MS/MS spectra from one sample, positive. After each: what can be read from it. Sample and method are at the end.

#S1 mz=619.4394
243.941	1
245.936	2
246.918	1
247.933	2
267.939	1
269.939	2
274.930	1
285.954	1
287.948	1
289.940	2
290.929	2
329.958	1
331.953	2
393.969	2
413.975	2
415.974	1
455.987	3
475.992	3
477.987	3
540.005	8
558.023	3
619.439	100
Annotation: Ion formula C31H64NaO10+; adduct and structure open. This ion alone may not settle the call. Observed at 6.7 min.

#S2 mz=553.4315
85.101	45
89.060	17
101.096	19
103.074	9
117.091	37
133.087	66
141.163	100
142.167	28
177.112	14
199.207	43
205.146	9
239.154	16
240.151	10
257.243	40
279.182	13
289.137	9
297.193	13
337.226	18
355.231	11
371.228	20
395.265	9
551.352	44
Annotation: Best ion formula, uncertain: C29H61O9+. A better scan would help confirm this. Observed at 6.7 min.

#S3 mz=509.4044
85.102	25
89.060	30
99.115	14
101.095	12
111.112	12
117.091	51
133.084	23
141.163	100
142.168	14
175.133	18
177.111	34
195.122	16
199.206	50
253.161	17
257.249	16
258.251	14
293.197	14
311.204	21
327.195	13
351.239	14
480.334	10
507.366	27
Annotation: Likely formula C27H56O8 ([M+H]+, ion C27H57O8+). Class: Organooxygen compounds. Observed at 6.7 min.
Fragment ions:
- 199.206 C13H27O+
- 195.122 C8H19O5+
- 175.133 C9H19O3+
- 141.163 C10H21+
- 117.091 C6H13O2+
- 101.095 C6H13O+
- 85.102 C6H13+
Chance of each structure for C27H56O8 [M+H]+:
- CCCCCCCCCCOCC(C)OCC(C)OCC(C)OCCOCCOCCOCCO (in silico), p=0.19
- none of these, p=0.81

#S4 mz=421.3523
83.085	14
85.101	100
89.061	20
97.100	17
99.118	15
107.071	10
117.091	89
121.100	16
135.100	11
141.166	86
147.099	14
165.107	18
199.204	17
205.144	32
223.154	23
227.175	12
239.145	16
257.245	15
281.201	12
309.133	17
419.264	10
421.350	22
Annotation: Best ion formula, uncertain: C23H49O6+. A better scan would help confirm this. Observed at 6.7 min.

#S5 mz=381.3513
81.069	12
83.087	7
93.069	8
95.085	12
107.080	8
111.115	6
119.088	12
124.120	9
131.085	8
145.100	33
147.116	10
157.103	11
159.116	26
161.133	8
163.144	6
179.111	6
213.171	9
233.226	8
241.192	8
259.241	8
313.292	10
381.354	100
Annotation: Small ions: 161.133 C12H17+, 147.116 C11H15+, 131.085 C10H11+, 95.085 C7H11+, 81.069 C6H9+. No confident formula. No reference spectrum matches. Observed at 6.7 min.

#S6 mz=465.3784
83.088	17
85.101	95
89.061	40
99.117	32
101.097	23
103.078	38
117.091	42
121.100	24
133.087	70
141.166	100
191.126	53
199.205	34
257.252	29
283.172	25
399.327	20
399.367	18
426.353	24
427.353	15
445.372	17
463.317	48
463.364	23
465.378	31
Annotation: Best ion formula, uncertain: C25H53O7+. Observed at 6.7 min.

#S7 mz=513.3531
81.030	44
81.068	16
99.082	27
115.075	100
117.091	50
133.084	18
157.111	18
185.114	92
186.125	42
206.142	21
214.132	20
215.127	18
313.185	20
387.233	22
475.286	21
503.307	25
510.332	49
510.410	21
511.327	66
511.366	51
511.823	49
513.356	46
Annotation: Small ions: 117.091 C6H13O2+, 115.075 C6H11O2+. No confident formula. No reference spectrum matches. Observed at 6.8 min.

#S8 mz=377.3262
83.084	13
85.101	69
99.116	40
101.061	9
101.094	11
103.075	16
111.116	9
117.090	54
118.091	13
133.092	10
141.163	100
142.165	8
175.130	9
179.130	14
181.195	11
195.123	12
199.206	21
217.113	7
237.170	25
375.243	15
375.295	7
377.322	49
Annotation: Likely formula C21H44O5 ([M+H]+, ion C21H45O5+). A better scan would help confirm this. Observed at 6.8 min.
Fragment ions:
- 377.322 C21H45O5+ precursor
- 237.170 C11H25O5+
- 195.123 C8H19O5+
- 181.195 C13H25+
- 141.163 C10H21+
- 117.090 C6H13O2+
- 111.116 C8H15+
- 103.075 C5H11O2+
- 99.116 C7H15+
- 85.101 C6H13+
Chance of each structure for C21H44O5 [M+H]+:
- 2-[2-[2-(2-tridecoxyethoxy)ethoxy]ethoxy]ethanol, CCCCCCCCCCCCCOCCOCCOCCOCCO, p=0.10
- none of these, p=0.90

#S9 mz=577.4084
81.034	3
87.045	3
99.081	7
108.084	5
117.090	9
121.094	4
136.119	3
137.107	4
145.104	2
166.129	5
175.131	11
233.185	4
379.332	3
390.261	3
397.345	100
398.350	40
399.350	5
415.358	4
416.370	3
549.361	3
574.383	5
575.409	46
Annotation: Best ion formula, uncertain: C34H57O7+. A better scan would help confirm this. Observed at 6.8 min.
Fragment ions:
- 415.358 C28H47O2+
- 397.345 C28H45O+
- 117.090 C6H13O2+
- 99.081 C6H11O+
Chance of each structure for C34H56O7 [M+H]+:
- CC1CCC2(CC3CC4C5CCC6CC(OC7OC(CO)C(O)C(O)C7O)CCC6(C)C5CCC4(C)C3C2C)OC1, p=0.10
- CC(C)C(C)CCC(C)C1CCC2C3CC=C4CC(OC5OC(CO)C(O)C(O)C5O)CCC4(C)C3C(=O)CC12C, p=0.09
- none of these, p=0.81

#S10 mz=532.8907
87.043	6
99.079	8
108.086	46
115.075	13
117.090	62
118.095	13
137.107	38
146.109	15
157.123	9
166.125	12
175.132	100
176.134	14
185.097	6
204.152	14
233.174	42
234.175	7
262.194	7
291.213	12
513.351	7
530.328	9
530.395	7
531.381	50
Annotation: Small ions: 137.107 C8H13N2+, 115.075 C6H11O2+, 87.043 C4H7O2+. No confident formula. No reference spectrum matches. Observed at 6.8 min.

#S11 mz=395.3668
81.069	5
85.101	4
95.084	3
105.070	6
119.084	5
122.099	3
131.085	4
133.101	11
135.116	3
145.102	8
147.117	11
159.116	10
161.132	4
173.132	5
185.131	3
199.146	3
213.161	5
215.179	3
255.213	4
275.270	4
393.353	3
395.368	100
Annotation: Best ion formula, uncertain: C29H47+. Observed at 6.8 min.
Fragment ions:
- 395.368 C29H47+ precursor
- 215.179 C16H23+
- 173.132 C13H17+
- 161.132 C12H17+
- 159.116 C12H15+
- 147.117 C11H15+
- 135.116 C10H15+
- 133.101 C10H13+
- 131.085 C10H11+
- 119.084 C9H11+
- 105.070 C8H9+
- 85.101 C6H13+

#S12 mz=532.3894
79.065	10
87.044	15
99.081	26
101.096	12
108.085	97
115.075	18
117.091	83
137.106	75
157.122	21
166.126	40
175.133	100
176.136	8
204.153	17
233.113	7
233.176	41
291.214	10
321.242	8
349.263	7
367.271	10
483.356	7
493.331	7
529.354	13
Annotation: Small ions: 157.122 C9H17O2+, 117.091 C6H13O2+, 115.075 C6H11O2+, 101.096 C6H13O+, 99.081 C6H11O+, 87.044 C4H7O2+. No confident formula. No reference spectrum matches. Observed at 6.9 min.

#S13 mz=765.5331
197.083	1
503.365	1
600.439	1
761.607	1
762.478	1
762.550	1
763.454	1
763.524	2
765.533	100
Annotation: Best ion formula, uncertain: C38H78NaO13+. This ion alone may not settle the call. Observed at 6.9 min.

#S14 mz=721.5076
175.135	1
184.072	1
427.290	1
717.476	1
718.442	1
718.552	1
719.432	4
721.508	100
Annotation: Best ion formula, uncertain: C36H74NaO12+. This ion alone may not settle the call. Observed at 6.9 min.

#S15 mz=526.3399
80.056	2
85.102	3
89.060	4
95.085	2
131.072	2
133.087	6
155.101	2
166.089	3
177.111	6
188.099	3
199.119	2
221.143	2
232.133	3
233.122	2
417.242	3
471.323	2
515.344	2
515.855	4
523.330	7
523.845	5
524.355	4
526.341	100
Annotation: Small ions: 95.085 C7H11+, 89.060 C4H9O2+. No confident formula. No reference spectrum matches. Observed at 6.9 min.
